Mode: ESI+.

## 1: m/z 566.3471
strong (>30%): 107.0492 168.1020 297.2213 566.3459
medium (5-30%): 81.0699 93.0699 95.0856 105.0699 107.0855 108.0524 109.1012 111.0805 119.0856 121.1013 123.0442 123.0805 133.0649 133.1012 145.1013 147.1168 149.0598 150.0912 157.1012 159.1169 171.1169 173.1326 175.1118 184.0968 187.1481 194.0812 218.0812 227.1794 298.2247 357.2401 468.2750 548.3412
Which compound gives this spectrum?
Tentative composition C34H48NO6+. This scan alone may not settle the call. Confidence 0.74. RT 5.9 min.
Peaks:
81.0699 = C6H9+
93.0699 = C7H9+
95.0856 = C7H11+
105.0699 = C8H9+
107.0492 = C7H7O+
107.0855 = C8H11+
109.1012 = C8H13+
111.0805 = C7H11O+
119.0856 = C9H11+
123.0442 = C7H7O2+
123.0805 = C8H11O+
133.0649 = C9H9O+
145.1013 = C11H13+
149.0598 = C9H9O2+
150.0912 = C9H12NO+
157.1012 = C12H13+
159.1169 = C12H15+
168.1020 = C9H14NO2+
171.1169 = C13H15+
173.1326 = C13H17+
175.1118 = C12H15O+
184.0968 = C9H14NO3+
187.1481 = C14H19+
194.0812 = C10H12NO3+
218.0812 = C12H12NO3+
227.1794 = C17H23+
297.2213 = C21H29O+
468.2750 = C28H38NO5+ loss of C6H10O
566.3459 = C34H48NO6+ precursor

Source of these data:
Species: Alternaria
MS platform: Q Exactive
Material: fungal culture extract
Time: 3 weeks
Method: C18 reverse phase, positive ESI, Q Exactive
Extract: ethyl acetate
Study: Chemical and Genetic Fungal Diversity
Keywords: LCMS, ALTERNARIA
Repository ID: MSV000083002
